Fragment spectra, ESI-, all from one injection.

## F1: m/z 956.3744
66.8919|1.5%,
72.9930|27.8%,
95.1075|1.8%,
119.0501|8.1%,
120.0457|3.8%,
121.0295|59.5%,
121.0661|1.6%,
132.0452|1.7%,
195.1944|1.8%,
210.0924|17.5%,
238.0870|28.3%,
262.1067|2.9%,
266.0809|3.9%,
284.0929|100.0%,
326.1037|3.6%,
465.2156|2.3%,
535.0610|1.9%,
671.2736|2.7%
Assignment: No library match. Formula: undetermined. Fragments with one fitting formula: 119.0501 C8H7O-, 72.9930 C2HO3-. Collision energy 27.5.

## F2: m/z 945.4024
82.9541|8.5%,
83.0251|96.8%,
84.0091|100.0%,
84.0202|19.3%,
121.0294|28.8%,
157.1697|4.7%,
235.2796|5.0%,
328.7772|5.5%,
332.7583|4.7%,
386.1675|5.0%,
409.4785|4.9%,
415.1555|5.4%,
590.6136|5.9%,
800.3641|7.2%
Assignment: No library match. Formula: undetermined. Fragments with one fitting formula: 84.0091 C3H2NO2-, 83.0251 C3H3N2O-. Collision energy 27.5.

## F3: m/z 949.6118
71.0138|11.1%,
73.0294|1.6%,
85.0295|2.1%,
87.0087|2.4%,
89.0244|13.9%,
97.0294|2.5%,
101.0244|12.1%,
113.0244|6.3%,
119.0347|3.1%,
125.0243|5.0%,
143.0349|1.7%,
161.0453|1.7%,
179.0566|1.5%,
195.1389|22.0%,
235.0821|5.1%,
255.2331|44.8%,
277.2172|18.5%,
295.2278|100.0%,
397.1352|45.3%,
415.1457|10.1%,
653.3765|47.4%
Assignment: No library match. Formula: undetermined. Fragments with one fitting formula: 113.0244 C5H5O3-, 101.0244 C4H5O3-, 89.0244 C3H5O3-, 71.0138 C3H3O2-. Collision energy 27.5.

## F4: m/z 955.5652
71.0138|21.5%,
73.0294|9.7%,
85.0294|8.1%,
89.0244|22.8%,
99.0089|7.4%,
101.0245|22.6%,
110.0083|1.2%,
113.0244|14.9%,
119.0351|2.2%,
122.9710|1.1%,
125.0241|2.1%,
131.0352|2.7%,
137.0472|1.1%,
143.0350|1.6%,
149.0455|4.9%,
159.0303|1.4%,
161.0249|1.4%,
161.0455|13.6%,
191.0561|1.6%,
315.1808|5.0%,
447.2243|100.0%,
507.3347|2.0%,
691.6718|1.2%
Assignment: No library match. Formula: undetermined. Fragments with one fitting formula: 161.0455 C6H9O5-, 113.0244 C5H5O3-, 101.0245 C4H5O3-, 99.0089 C4H3O3-, 89.0244 C3H5O3-, 85.0294 C4H5O2-, 73.0294 C3H5O2-, 71.0138 C3H3O2-. Collision energy 27.5.

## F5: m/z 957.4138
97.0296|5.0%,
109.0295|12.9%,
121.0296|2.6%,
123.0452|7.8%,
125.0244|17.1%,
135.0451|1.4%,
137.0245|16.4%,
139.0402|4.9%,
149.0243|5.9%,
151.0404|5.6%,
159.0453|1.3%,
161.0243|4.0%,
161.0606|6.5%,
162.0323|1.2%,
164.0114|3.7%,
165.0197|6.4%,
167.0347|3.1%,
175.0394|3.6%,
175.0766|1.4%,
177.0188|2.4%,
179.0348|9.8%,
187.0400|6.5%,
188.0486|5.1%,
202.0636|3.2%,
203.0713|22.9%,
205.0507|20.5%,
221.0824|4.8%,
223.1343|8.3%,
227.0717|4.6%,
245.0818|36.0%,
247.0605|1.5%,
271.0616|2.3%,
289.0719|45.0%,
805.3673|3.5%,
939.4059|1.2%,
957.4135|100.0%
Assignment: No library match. Formula: undetermined. Fragments with one fitting formula: 149.0243 C8H5O3-, 139.0402 C7H7O3-, 125.0244 C6H5O3-, 123.0452 C7H7O2-, 109.0295 C6H5O2-, 97.0296 C5H5O2-. Collision energy 27.5.

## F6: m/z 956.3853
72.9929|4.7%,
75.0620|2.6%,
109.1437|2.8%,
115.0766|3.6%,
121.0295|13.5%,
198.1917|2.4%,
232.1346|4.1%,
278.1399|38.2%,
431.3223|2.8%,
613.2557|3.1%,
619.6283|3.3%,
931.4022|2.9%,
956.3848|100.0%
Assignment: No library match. Formula: undetermined. Fragments with one fitting formula: 115.0766 C6H11O2-, 72.9929 C2HO3-. Collision energy 27.5.

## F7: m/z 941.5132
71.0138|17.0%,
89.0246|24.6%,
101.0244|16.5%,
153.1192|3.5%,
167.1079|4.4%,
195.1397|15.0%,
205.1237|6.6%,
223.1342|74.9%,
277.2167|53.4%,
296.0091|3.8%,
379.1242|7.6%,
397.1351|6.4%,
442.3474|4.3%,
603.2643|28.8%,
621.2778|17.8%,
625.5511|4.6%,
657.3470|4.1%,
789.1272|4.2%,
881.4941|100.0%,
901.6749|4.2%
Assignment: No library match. Formula: undetermined. Mass differences fit C2H4O2 to 881.4941. Fragments with one fitting formula: 101.0244 C4H5O3-, 89.0246 C3H5O3-, 71.0138 C3H3O2-. Collision energy 27.5.

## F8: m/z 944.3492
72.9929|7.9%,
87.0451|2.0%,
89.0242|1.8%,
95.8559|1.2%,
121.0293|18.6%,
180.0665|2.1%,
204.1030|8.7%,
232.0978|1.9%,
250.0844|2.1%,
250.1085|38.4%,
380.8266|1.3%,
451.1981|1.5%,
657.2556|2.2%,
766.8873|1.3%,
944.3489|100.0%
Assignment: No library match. Formula: undetermined. Fragments with one fitting formula: 121.0293 C7H5O2-, 87.0451 C4H7O2-, 72.9929 C2HO3-. Collision energy 27.5.

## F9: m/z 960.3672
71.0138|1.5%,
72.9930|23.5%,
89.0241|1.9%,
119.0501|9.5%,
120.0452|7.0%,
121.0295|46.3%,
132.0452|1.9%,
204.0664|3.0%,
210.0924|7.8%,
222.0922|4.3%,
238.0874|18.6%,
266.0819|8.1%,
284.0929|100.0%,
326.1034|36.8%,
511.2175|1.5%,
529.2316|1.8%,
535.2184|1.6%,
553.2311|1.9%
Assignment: Tentatively COC(O)COC(OC1CC2OCC2(OC(C)=O)C2C(OC(=O)c3ccccc3)C3(O)CC(OC(=O)C(O)C(NC(=O)c4ccccc4)c4ccccc4)C(C)=C(C(O)C(=O)C12C)C3(C)C)C(O)O or a related isomer (C50H59NO18, [M-H]-). Estimated probability 0.52. Collision energy 27.5.
Chance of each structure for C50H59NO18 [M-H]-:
  COC(O)COC(OC1CC2OCC2(OC(C)=O)C2C(OC(=O)c3ccccc3)C3(O)CC(OC(=O)C(O)C(NC(=O)c4ccccc4)c4ccccc4)C(C)=C(C(O)C(=O)C12C)C3(C)C)C(O)O (20%)
  COC(O)C(OCC(O)O)OC1CC2OCC2(OC(C)=O)C2C(OC(=O)c3ccccc3)C3(O)CC(OC(=O)C(O)C(NC(=O)c4ccccc4)c4ccccc4)C(C)=C(C(O)C(=O)C12C)C3(C)C (14%)
  something else (66%)
Annotated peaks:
  326.1034 = C18H16NO5-
  284.0929 = C16H14NO4-
  266.0819 = C16H12NO3-
  238.0874 = C15H12NO2-
  222.0922 = C15H12NO-
  210.0924 = C14H12NO-
  121.0295 = C7H5O2-
  120.0452 = C7H6NO-
  119.0501 = C8H7O-
  72.9930 = C2HO3-

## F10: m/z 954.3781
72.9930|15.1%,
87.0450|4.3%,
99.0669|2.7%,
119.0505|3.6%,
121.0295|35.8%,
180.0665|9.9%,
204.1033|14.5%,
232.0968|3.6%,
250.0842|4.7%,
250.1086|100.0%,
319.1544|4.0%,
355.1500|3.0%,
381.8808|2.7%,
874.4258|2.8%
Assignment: Best ion formula, uncertain: C48H60NO19-. Estimated probability 0.53. Collision energy 27.5.
Chance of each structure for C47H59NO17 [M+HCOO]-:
  CCCC(=O)NC(c1ccccc1)C(O)C(=O)OC1CC2(O)C(OC(=O)c3ccccc3)C3C4(OC(C)=O)COC4CC(OC4OCC(O)C(O)C4O)C3(C)C(=O)C(O)C(=C1C)C2(C)C (46%)
  something else (54%)
Annotated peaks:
  250.1086 = C13H16NO4-
  204.1033 = C12H14NO2-
  180.0665 = C9H10NO3-
  121.0295 = C7H5O2-
  87.0450 = C4H7O2-
  72.9930 = C2HO3-

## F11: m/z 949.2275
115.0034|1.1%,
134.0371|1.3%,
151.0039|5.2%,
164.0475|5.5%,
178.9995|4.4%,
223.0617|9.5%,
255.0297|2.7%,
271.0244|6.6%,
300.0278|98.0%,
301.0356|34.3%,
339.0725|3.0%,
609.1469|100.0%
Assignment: Tentatively CC1OC(Oc2c(-c3cc(O)c(O)c(O)c3)oc3cc(O)cc(O)c3c2=O)C(OC2OC(COC(=O)C=Cc3ccc(O)c(O)c3)C(O)C(O)C2OC2OC(CO)C(O)C(O)C2O)C(O)C1O or a related isomer (C42H46O25, [M-H]-). Estimated probability 0.50. Collision energy 27.5.
Annotated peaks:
  609.1469 = C27H29O16-
  301.0356 = C15H9O7-
  300.0278 = C15H8O7-•
  223.0617 = C11H11O5-

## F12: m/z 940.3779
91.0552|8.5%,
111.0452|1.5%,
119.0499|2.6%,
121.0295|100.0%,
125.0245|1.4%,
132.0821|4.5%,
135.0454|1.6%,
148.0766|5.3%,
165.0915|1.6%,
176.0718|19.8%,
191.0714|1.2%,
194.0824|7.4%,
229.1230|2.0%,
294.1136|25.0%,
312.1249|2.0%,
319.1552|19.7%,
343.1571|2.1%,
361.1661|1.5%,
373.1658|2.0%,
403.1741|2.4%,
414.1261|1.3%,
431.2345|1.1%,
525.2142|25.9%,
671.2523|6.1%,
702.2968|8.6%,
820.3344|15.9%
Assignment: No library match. Formula: undetermined. Fragments with one fitting formula: 148.0766 C9H10NO-, 91.0552 C7H7-. Collision energy 27.5.

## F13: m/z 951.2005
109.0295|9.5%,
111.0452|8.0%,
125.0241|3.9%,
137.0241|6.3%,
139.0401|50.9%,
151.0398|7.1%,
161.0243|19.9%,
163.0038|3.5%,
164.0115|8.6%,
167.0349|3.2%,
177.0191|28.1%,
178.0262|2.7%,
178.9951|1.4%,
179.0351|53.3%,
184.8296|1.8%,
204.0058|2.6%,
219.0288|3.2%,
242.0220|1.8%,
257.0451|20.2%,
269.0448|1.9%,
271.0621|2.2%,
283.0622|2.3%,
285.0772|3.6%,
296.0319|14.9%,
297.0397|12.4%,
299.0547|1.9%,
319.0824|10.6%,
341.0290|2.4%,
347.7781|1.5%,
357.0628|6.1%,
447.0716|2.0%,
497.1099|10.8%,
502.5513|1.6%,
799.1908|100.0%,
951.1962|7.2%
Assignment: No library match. Formula: undetermined. Fragments with one fitting formula: 151.0398 C8H7O3-, 139.0401 C7H7O3-, 137.0241 C7H5O3-, 111.0452 C6H7O2-, 109.0295 C6H5O2-. Collision energy 27.5.

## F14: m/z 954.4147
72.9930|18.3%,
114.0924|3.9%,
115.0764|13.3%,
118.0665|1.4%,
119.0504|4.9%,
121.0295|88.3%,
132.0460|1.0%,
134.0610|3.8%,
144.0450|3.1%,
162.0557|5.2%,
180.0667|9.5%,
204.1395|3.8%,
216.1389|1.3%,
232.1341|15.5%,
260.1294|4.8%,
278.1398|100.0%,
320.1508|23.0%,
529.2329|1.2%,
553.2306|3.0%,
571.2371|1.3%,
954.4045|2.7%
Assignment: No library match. Formula: undetermined. Fragments with one fitting formula: 115.0764 C6H11O2-, 72.9930 C2HO3-. Collision energy 27.5.

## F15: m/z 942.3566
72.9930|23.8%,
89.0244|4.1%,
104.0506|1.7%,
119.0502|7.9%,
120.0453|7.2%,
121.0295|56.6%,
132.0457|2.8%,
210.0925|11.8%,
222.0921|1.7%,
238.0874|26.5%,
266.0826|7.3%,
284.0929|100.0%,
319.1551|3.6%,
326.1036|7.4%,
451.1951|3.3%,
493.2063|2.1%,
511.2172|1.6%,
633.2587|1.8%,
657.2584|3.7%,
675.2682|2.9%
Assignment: Tentatively 10-Deacetyl-7-xylosyl Paclitaxel, CC(=O)OC12COC1CC(OC1OCC(O)C(O)C1O)C1(C)C(=O)C(O)C3=C(C)C(OC(=O)C(O)C(NC(=O)c4ccccc4)c4ccccc4)CC(O)(C(OC(=O)c4ccccc4)C21)C3(C)C or a related isomer (C50H57NO17, [M-H]-). Class: Prenol lipids. Estimated probability 0.63. Collision energy 27.5.
Chance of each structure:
  10-Deacetyl-7-xylosyl Paclitaxel, CC(=O)OC12COC1CC(OC1OCC(O)C(O)C1O)C1(C)C(=O)C(O)C3=C(C)C(OC(=O)C(O)C(NC(=O)c4ccccc4)c4ccccc4)CC(O)(C(OC(=O)c4ccccc4)C21)C3(C)C as [M-H]- (63%)
  CC(=O)OC12COC1CC(OC1OC(CO)C(O)C1O)C1(C)C(=O)C(O)C3=C(C)C(OC(=O)C(O)C(NC(=O)c4ccccc4)c4ccccc4)CC(O)(C(OC(=O)c4ccccc4)C21)C3(C)C as [M-H]- (6%)
  CC(=O)OC12COC1CC1OCOCCOCOC3C(=O)C1(C)C2C(OC(=O)c1ccccc1)C1(O)CC(OC(=O)C(O)C(NC(=O)c2ccccc2)c2ccccc2)C(C)=C3C1(C)C as [M+HCOO]- (6%)
  CCCOC(=O)OC12COC1CC(O)C1(C)C(=O)C(OC(C)=O)C3=C(C)C(OC(=O)C(O)C(NC(=O)c4ccccc4)c4ccccc4)CC(O)(C(OC(=O)c4ccccc4)C21)C3(C)C as [M+HCOO]- (5%)
  something else (20%)
Annotated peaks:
  326.1036 = C18H16NO5-
  284.0929 = C16H14NO4-
  266.0826 = C16H12NO3-
  238.0874 = C15H12NO2-
  210.0925 = C14H12NO-
  121.0295 = C7H5O2-
  120.0453 = C7H6NO-
  119.0502 = C8H7O-
  89.0244 = C3H5O3-
  72.9930 = C2HO3-

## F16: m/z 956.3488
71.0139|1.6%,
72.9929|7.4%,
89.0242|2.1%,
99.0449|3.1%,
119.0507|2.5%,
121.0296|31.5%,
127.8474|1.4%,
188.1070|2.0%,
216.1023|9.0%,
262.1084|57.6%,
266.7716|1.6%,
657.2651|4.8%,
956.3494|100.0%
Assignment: Ion C48H59ClNO17-, likely [M+Cl]- of C48H59NO17; structure open. Class: Prenol lipids. Estimated probability 0.80. Collision energy 27.5.
Chance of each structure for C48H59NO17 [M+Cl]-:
  7-Xylosyl-10-deacetyltaxol B, CC=C(C)C(=O)NC(c1ccccc1)C(O)C(=O)OC1CC2(O)C(OC(=O)c3ccccc3)C3C4(OC(C)=O)COC4CC(OC4OCC(O)C(O)C4O)C3(C)C(=O)C(O)C(=C1C)C2(C)C (30%)
  CC(=O)OC12COC1CC(OC1OCC(O)C(O)C1O)C1(C)C(=O)C(O)C3=C(C)C(OC(=O)C(O)C(NC(=O)C4CCC4)c4ccccc4)CC(O)(C(OC(=O)c4ccccc4)C21)C3(C)C (in silico) (6%)
  something else (64%)
Annotated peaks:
  956.3494 = C48H59ClNO17- (precursor)
  262.1084 = C14H16NO4-
  216.1023 = C13H14NO2-
  121.0296 = C7H5O2-
  119.0507 = C8H7O-
  99.0449 = C5H7O2-
  72.9929 = C2HO3-

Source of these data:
Study organism: Taxus wallichiana var. chinensis
Acquired on: Q Exactive
Title: Reference metabolome of Taxus wallichiana var. chinensis, several tissues, redundant spectra removed
